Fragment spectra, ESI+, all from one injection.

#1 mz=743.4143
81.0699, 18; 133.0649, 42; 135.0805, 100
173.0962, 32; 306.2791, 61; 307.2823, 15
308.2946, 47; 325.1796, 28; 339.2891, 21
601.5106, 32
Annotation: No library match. Formula: undetermined. Small ions: 135.0805 C9H11O+, 81.0699 C6H9+. It comes off at 7.9 min.

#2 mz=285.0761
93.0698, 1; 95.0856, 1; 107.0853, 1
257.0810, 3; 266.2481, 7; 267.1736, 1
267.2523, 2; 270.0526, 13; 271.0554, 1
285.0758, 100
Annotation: Tentative composition C16H13O5+. May be an in-source fragment. Estimated probability 0.77. It comes off at 5.1 min.
Peak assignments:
285.0758 = C16H13O5+ precursor
270.0526 = C15H10O5+•
257.0810 = C15H13O4+ (loss of CO)

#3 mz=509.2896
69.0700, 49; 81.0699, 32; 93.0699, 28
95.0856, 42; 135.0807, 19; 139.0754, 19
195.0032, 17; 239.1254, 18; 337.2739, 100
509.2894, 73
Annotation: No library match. Formula: undetermined. Small ions: 139.0754 C8H11O2+, 135.0807 C9H11O+, 95.0856 C7H11+, 93.0699 C7H9+, 81.0699 C6H9+, 69.0700 C5H9+. It comes off at 6.4 min.

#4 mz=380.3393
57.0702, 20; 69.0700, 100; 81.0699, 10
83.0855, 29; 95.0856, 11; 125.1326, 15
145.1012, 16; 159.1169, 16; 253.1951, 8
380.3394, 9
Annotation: Tentatively Ergosterol, CC(C)C(C)C=CC(C)C1CCC2C3=CC=C4CC(O)CCC4(C)C3CCC21C (C28H44O, [M+H-H2O]+). Likely class: Steroids and steroid derivatives. The selected precursor is its M+1 isotope peak. Estimated probability 0.68. It comes off at 8.1 min.

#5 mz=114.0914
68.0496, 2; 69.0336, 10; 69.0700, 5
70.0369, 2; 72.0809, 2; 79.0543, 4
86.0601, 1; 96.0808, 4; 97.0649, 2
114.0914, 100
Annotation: [M+H]+ of C6H11NO, probably Caprolactam, OC1=NCCCCC1. Estimated probability 0.76. It comes off at 6.0 min.
Peak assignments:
114.0914 = C6H12NO+ precursor
97.0649 = C6H9O+ (loss of NH3)
96.0808 = C6H10N+ (loss of H2O)
86.0601 = C4H8NO+ (loss of C2H4)
79.0543 = C6H7+ (loss of H2O + NH3)
72.0809 = C4H10N+ (loss of C2H2O)
69.0700 = C5H9+ (loss of CH3NO)
69.0336 = C4H5O+ (loss of C2H7N)
68.0496 = C4H6N+ (loss of C2H6O)
Candidates, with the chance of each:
Caprolactam, OC1=NCCCCC1 as [M+H]+ 0.76
Aminocaproic acid, NCCCCCC(=O)O as [M+H-H2O]+ 0.08
something else 0.16

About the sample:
Organism: Alternaria
Instrument: Q Exactive
Preparation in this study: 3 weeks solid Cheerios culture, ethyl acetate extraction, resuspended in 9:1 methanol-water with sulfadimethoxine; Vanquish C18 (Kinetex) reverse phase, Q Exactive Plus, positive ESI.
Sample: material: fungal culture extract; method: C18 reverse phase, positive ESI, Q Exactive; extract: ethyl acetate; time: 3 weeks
Project: Chemical and Genetic Fungal Diversity
